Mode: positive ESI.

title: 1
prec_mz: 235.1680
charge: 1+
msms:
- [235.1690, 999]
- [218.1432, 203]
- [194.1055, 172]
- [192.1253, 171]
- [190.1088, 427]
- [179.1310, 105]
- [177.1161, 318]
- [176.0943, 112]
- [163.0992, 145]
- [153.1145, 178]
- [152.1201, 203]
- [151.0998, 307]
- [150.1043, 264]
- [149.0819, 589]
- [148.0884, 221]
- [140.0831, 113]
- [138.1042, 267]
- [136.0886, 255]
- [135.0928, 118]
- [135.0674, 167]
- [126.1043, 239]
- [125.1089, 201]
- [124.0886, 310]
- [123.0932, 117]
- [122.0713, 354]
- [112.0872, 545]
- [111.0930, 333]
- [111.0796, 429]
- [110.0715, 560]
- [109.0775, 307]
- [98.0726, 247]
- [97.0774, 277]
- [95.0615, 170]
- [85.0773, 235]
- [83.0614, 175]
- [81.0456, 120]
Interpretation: Losses from the precursor: NH3 to 218.1432, C3H9N to 176.0943. By mass alone: 122.0713 C6H8N3+, 112.0872 C5H10N3+, 110.0715 C5H8N3+. Commonly read as 110.0715 (histidine immonium), though other structures fit. No confident formula. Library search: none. Observed at 461 s.

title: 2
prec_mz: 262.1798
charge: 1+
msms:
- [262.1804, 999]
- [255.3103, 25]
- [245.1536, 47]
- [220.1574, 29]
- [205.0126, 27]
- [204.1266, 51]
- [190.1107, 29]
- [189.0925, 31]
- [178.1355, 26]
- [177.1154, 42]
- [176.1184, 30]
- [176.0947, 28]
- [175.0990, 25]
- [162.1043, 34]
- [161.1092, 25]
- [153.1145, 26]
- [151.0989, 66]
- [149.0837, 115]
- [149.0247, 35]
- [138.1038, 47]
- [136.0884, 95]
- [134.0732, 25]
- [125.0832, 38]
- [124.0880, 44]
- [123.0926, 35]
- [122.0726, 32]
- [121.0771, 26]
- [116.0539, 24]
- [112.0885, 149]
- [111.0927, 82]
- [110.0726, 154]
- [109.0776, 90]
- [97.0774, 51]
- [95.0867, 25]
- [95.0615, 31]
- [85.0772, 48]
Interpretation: Ion formula probably C16H24NO2+. Observed at 454 s.
Peak formulas, by exact mass: m/z 262.1804 precursor; m/z 245.1536 C16H21O2+ (NH3 lost); m/z 189.0925 C12H13O2+ (C4H11N lost); m/z 178.1355 C12H18O+•; m/z 177.1154 C11H15NO+•; m/z 175.0990 C11H13NO+•; m/z 162.1043 C11H14O+•; m/z 151.0989 C9H13NO+•; m/z 149.0837 C9H11NO+•; m/z 136.0884 C9H12O+•; m/z 134.0732 C9H10O+•; m/z 122.0726 C8H10O+•; m/z 95.0867 C7H11+

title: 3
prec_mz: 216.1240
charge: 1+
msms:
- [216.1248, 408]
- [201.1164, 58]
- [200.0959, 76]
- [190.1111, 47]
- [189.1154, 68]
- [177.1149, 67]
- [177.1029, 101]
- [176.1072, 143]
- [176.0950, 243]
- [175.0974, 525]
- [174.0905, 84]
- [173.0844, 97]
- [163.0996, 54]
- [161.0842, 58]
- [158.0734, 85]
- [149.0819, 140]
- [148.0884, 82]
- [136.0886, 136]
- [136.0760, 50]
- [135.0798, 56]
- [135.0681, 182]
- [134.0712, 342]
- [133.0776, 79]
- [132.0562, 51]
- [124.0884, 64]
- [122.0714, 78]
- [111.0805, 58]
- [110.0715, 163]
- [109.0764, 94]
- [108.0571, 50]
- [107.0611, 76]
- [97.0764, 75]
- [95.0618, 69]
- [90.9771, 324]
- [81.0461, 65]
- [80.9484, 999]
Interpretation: Ion formula probably C11H14N5+. The call may need more than this one scan. Much of the strong signal is not assigned to this ion. Observed at 462 s.

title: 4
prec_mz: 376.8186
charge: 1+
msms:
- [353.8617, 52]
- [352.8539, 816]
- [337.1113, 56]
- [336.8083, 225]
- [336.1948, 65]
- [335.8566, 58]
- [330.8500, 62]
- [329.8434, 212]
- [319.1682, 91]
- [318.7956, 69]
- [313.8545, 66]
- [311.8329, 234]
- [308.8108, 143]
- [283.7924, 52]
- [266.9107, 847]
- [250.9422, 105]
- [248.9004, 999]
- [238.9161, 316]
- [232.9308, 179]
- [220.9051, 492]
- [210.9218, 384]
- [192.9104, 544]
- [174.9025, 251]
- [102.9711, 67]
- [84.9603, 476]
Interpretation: Reads as inorganic or metal-containing ion. Observed at 476 s.

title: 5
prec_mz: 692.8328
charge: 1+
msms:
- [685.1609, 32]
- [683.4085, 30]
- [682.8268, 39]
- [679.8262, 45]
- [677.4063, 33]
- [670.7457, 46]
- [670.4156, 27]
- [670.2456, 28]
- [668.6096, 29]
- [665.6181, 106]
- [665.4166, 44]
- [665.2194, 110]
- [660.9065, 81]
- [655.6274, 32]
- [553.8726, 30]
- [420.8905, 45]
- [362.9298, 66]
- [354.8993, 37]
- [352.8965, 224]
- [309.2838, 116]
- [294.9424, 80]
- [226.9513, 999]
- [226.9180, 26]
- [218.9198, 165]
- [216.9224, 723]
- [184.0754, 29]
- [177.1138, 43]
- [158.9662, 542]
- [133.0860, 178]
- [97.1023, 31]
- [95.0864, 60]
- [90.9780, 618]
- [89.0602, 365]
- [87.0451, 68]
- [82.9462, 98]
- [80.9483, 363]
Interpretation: Reads as inorganic or metal-containing ion. Observed at 467 s.

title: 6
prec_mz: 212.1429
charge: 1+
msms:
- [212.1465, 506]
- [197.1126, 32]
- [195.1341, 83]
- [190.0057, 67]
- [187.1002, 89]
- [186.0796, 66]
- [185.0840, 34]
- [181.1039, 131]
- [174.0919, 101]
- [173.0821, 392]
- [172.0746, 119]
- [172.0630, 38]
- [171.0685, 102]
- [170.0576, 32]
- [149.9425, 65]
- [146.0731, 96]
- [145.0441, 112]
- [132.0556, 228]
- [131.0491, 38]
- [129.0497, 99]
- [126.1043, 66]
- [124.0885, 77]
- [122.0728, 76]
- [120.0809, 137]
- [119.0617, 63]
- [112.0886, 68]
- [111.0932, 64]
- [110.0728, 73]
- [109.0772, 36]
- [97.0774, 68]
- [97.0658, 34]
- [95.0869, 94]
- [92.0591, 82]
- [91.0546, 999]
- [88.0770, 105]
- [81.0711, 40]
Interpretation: By mass alone: 120.0809 C8H10N+, 91.0546 C7H7+. Commonly read as 91.0546 (benzyl or tropylium), though other structures fit. No confident formula. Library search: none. Observed at 460 s.

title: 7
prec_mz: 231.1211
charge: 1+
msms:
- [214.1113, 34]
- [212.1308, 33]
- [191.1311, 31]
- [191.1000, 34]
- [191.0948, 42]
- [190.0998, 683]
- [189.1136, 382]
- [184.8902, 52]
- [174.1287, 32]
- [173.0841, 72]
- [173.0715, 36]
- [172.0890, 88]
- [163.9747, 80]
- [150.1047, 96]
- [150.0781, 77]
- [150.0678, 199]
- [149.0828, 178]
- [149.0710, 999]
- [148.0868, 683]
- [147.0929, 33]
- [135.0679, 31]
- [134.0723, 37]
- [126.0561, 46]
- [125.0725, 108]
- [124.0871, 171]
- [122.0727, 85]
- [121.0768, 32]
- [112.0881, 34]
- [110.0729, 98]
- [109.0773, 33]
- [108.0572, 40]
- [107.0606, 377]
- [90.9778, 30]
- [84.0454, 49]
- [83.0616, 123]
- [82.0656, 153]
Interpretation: By mass alone: 149.0828 C7H9N4+, 148.0868 C8H10N3+, 124.0871 C6H10N3+, 107.0606 C6H7N2+, 82.0656 C5H8N+. No confident formula. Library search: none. Observed at 464 s.

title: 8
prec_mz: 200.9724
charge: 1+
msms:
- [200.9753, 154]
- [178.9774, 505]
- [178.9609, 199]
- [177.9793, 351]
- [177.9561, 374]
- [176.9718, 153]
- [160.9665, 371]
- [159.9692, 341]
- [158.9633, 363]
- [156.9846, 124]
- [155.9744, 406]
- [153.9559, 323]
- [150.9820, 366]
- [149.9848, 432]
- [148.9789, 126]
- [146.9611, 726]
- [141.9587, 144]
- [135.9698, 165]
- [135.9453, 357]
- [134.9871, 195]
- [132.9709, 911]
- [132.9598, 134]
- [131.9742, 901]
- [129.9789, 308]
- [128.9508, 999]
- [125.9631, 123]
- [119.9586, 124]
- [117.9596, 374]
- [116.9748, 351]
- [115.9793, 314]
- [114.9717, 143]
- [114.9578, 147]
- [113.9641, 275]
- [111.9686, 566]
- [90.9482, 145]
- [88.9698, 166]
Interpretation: Reads as inorganic or metal-containing ion. Observed at 471 s.

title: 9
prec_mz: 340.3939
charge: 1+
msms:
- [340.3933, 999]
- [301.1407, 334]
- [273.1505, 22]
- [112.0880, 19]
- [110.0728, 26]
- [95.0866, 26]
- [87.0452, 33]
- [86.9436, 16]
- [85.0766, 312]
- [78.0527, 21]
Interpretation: Ion formula probably C23H50N+. A better scan would help confirm this. Observed at 459 s.

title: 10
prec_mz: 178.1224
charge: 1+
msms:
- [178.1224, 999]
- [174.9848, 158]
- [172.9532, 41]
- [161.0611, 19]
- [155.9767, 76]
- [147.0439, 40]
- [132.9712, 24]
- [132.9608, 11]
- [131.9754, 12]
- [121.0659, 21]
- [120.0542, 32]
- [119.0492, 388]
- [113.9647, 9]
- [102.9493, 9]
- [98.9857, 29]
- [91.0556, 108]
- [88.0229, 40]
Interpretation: Ion formula probably C11H16NO+. Observed at 540 s.

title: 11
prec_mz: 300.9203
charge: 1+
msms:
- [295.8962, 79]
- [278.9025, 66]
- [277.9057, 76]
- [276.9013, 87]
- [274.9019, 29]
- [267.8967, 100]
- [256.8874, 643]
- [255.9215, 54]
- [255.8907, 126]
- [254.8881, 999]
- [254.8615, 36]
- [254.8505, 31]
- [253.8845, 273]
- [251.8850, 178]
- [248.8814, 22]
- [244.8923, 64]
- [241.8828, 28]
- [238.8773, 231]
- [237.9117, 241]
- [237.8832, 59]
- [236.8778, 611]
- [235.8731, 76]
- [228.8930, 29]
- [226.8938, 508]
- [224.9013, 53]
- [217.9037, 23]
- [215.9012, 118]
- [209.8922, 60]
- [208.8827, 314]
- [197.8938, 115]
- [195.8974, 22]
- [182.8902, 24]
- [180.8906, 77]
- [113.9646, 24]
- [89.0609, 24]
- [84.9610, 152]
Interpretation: Reads as inorganic or metal-containing ion. Observed at 474 s.

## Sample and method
MS platform: Q Exactive
This injection: run type: blank
Title: MS Human Habitat Group 4
